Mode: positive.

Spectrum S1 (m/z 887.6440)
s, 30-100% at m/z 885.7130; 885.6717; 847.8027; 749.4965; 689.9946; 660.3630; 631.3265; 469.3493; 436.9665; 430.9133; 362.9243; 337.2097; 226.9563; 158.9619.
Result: Best ion formula, uncertain: C54H88NaO8+. This scan alone may not settle the call. Observed at 11.2 min.

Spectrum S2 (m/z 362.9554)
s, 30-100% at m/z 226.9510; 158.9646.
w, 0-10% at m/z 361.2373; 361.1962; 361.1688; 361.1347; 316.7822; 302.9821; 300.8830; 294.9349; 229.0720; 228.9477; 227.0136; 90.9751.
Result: Likely inorganic or metal-containing ion. Confidence 0.80. Observed at 12.5 min.

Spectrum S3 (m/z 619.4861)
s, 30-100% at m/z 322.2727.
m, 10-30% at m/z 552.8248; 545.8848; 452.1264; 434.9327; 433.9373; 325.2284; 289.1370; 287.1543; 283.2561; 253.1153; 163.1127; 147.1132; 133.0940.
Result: Best ion formula, uncertain: C36H68NaO6+. This scan alone may not settle the call. Observed at 7.0 min.

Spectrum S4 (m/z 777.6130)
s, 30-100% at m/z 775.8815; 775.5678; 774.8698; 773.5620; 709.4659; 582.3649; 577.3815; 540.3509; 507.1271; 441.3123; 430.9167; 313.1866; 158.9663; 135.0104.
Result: Best ion formula, uncertain: C42H86N2O8P+. Observed at 11.3 min.

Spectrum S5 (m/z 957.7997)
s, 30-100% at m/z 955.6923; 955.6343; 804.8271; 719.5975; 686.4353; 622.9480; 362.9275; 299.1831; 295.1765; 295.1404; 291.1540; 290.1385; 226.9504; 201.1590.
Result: Best ion formula, uncertain: C63H105O6+. Another ion of the same compound would help confirm this. Much of the strong signal is not assigned to this ion. Observed at 11.7 min.

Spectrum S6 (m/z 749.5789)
s, 30-100% at m/z 495.2918.
m, 10-30% at m/z 496.2964; 311.2564 [C19H35O3+].
w, 0-10% at m/z 747.8544; 747.5327; 746.8420; 746.5327; 711.3754; 710.3812; 709.3743; 497.2949; 237.2202 [C16H29O+]; 226.9521; 135.1192.
Result: Tentatively the lipid PE 35:1 (C40H78NO8P, [M+NH4]+). Confidence 0.62. Observed at 11.5 min.

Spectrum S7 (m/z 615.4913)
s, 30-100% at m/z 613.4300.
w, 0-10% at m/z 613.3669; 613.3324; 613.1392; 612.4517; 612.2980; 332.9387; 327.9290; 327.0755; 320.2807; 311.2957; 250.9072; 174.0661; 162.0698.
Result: Best ion formula, uncertain: C37H68NaO5+. Another ion of the same compound would help confirm this. Observed at 9.3 min.

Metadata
Species: Cyanobacteria
Instrument: maXis
Preparation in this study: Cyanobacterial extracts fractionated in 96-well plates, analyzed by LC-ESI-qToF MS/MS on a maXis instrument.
Method: LC-ESI-qToF MS/MS, maXis
Title: Cyanobacteria
